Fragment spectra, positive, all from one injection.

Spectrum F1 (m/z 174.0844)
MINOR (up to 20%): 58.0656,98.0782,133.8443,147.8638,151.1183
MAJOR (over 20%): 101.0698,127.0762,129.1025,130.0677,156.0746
Losses from the precursor: H2O to 156.0746. tR 561 s. Collision energy 40.

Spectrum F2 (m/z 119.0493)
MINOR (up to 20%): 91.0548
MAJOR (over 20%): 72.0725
Ion formula probably C8H7O+. May be an in-source fragment. Much of the strong signal is not assigned to this ion. The spectrum may be mixed. tR 561 s. Collision energy 40.

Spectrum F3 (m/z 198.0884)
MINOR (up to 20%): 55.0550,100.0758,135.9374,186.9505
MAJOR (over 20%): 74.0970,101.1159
Composition C6H17NO4P+; not identified further. A better scan would help confirm this. Much of the strong signal is not assigned to this ion. tR 561 s. Collision energy 40.

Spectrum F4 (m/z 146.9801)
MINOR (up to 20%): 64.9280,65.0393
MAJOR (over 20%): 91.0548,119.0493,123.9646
No annotation. The spectrum may be mixed. tR 563 s. Collision energy 40.

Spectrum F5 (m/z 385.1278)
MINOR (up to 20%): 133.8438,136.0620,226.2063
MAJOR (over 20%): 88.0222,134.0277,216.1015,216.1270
[M+H]+ of C14H20N6O5S; best candidate, uncertain: S-adenosylhomocysteine, Nc1ncnc2c1ncn2C1OC(CSCCC(N)C(=O)O)C(O)C1O. Likely class: 5'-deoxyribonucleosides. tR 579 s. Collision energy 40.
Annotated peaks: m/z 216.1015 C11H12N4O+•; m/z 136.0620 C5H6N5+; m/z 134.0277 C4H8NO2S+; m/z 88.0222 C3H6NS+
Candidates for C14H20N6O5S [M+H]+, with the chance of each: S-adenosylhomocysteine, Nc1ncnc2c1ncn2C1OC(CSCCC(N)C(=O)O)C(O)C1O, p=0.62; other, p=0.38

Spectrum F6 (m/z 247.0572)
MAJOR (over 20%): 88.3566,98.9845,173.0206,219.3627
Composition C6H16O8P+; not identified further. tR 583 s. Collision energy 40.

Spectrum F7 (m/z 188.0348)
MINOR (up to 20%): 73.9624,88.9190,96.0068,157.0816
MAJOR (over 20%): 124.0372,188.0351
[M+Na]+ of C5H11NO3S; best candidate, uncertain: Methionine sulfoxide, C[S+]([O-])CCC(N)C(=O)O. tR 585 s. Collision energy 40.
Annotated peaks: m/z 188.0351 C5H11NNaO3S+ (precursor); m/z 124.0372 C4H7NNaO2+ loss of CH4OS; m/z 96.0068 C2H3NNaO2+ loss of C3H8OS
Candidates for C5H11NO3S [M+Na]+, with the chance of each: Methionine sulfoxide, C[S+]([O-])CCC(N)C(=O)O, p=0.58; other, p=0.42

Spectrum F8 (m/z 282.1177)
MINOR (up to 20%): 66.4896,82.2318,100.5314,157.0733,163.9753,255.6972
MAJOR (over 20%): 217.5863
Ion formula probably C10H20NO8+. This ion alone may not settle the call. Much of the strong signal is not assigned to this ion. tR 606 s. Collision energy 40.

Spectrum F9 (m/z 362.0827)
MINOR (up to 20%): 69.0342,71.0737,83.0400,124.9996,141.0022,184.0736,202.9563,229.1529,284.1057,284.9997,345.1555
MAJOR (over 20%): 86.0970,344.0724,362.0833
Tentative formulas, best first: C12H16N3O10+ (score 0.58, explains 57%). If right, neutral C12H15N3O10, [M+H]+. If C12H16N3O10+: assigned ions: 344.0724 C12H14N3O9+, 284.9997 C9H5N2O9+, 86.0970 C5H12N+, 69.0342 C4H5O+. tR 629 s. Collision energy 40.

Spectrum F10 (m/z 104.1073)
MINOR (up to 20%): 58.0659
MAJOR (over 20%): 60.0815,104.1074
Ion formula probably C5H14NO+. tR 630 s. Collision energy 40.
Annotated peaks: m/z 104.1074 C5H14NO+ (precursor); m/z 60.0815 C3H10N+ loss of C2H4O; m/z 58.0659 C3H8N+ loss of C2H6O

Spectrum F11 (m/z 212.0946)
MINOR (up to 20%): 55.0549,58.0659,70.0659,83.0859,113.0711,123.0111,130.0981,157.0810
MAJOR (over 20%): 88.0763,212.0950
Ion formula probably C7H18NO4S+. This spectrum alone may not be enough to confirm it. tR 632 s. Collision energy 40.
Annotated peaks: m/z 212.0950 C7H18NO4S+ (precursor); m/z 123.0111 C3H7O3S+ loss of C4H11NO; m/z 88.0763 C4H10NO+; m/z 83.0859 C6H11+; m/z 70.0659 C4H8N+; m/z 58.0659 C3H8N+; m/z 55.0549 C4H7+
Candidates for C7H17NO4S [M+H]+, with the chance of each: C[N+](C)(CCO)CCCS(=O)(=O)[O-], p=0.30; other, p=0.70

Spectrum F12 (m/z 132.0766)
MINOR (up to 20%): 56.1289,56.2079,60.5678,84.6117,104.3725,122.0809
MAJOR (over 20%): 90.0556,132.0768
Composition C4H10N3O2+; not identified further. A better scan would help confirm this. tR 633 s. Collision energy 40.
Annotated peaks: m/z 132.0768 C4H10N3O2+ (precursor); m/z 90.0556 C3H8NO2+ loss of CH2N2
Candidates for C4H9N3O2 [M+H]+, with the chance of each: Creatine, CN(CC(=O)O)C(=N)N, p=0.10; other, p=0.90

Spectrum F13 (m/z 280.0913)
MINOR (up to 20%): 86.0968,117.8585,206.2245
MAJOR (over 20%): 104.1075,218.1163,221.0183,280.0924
Glycero-3-phosphocholine, C[N+](C)(C)CCOP(=O)([O-])OCC(O)CO; C8H20NO6P, [M+Na]+. No standard was run. tR 635 s. Collision energy 40.

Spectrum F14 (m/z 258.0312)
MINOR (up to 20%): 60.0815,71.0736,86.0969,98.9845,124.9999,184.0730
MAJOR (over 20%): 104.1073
No confident match or formula. The spectrum may be mixed. tR 635 s. Collision energy 40.

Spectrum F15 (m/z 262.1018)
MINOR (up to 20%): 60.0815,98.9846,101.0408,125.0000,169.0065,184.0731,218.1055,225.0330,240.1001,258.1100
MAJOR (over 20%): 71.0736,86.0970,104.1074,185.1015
Reads as multiply charged ion. This ion alone may not settle the call. tR 638 s. Collision energy 40.

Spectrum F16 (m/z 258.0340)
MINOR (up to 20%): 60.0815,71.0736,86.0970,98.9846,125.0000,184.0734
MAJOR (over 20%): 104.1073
No confident match or formula. The spectrum may be mixed. tR 639 s. Collision energy 40.

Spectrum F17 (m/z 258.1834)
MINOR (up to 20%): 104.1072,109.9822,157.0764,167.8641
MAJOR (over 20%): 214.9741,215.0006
Not annotated. The spectrum may be mixed. tR 640 s. Collision energy 40.

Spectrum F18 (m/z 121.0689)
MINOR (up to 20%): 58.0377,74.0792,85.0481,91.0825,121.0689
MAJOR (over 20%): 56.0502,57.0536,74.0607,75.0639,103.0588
Composition C4H10NO3+; not identified further. What was isolated is the M+1 isotope of that ion. tR 640 s. Collision energy 40.

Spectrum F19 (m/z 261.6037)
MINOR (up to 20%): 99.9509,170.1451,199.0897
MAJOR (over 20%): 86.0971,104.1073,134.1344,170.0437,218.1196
Not annotated. The spectrum may be mixed. tR 642 s. Collision energy 40.

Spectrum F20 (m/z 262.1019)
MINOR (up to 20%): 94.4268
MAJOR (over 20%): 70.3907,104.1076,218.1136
Reads as multiply charged ion. This ion alone may not settle the call. tR 643 s. Collision energy 40.

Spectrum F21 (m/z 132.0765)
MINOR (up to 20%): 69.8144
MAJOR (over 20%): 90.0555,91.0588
Ion C4H10N3O2+, likely [M+H]+ of C4H9N3O2; structure open. Much of the strong signal is not assigned to this ion. tR 645 s. Collision energy 40.

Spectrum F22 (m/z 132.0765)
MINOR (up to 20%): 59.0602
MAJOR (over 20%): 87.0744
Composition C4H10N3O2+; not identified further. A better scan would help confirm this. Much of the strong signal is not assigned to this ion. tR 651 s. Collision energy 40.

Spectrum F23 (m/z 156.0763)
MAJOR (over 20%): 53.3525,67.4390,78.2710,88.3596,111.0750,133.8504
Composition C6H10N3O2+; not identified further. A better scan would help confirm this. Much of the strong signal is not assigned to this ion. tR 652 s. Collision energy 40.

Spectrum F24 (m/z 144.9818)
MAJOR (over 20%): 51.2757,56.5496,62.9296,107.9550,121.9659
Reads as inorganic or metal-containing ion. A better scan would help confirm this. tR 654 s. Collision energy 40.

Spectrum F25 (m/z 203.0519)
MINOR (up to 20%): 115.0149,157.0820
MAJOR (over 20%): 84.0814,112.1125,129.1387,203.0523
Unknown. tR 658 s. Collision energy 40.

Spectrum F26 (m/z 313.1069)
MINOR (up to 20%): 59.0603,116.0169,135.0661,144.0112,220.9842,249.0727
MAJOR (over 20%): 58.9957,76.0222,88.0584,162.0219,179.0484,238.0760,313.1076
Losses from the precursor: C2H5NO2 to 238.0760. tR 663 s. Collision energy 40.

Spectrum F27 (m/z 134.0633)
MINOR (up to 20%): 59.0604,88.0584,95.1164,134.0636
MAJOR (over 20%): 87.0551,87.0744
No annotation. tR 663 s. Collision energy 40.

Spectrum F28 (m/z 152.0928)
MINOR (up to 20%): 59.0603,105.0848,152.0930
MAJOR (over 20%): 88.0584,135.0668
Ion formula probably C6H10N5+. Much of the strong signal is not assigned to this ion. tR 666 s. Collision energy 40.

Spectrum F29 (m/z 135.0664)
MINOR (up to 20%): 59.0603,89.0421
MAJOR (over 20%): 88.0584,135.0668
Ion formula probably C6H7N4+. May be an in-source fragment. Much of the strong signal is not assigned to this ion. tR 668 s. Collision energy 40.

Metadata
MS platform: Thermo Q Exactive Orbitrap
Sample: material: DMEM with 10% fetal bovine serum; run type: medium control; chromatography: HILIC; SeQuant ZIC-pHILIC 5um polymer, 150x2.1mm; group: VEH
Study: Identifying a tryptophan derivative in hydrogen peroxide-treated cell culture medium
